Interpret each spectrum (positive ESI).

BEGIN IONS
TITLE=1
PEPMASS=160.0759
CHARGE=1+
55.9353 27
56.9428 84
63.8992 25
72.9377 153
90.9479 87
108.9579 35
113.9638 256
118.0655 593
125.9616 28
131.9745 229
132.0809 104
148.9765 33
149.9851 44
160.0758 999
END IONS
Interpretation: C10H10NO+; most likely C10H9NO as [M+H]+. No structure assigned. Observed at 210 s.

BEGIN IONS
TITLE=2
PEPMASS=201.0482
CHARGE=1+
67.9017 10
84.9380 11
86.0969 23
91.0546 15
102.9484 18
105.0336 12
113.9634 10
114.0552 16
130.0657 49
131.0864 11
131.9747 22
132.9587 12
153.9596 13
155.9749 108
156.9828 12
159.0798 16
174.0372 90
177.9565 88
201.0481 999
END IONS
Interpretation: Mass differences fit HCN to 174.0372. Observed at 205 s.

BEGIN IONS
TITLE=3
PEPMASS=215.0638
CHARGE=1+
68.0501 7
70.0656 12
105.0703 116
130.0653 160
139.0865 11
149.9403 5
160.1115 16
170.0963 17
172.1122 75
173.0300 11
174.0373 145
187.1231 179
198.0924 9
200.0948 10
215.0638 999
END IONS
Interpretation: Ion formula C12H11N2S+; adduct and structure open. Observed at 207 s.
Annotated peaks: 68.0501 C4H6N+; 105.0703 C8H9+; 130.0653 C9H8N+; 174.0373 C10H8NS+; 215.0638 precursor

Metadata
Source: Bacillus subtilis
Treatment: sulfadimethoxine
Data set: ChemProp2-Xenobiotic Metabolism
Tags: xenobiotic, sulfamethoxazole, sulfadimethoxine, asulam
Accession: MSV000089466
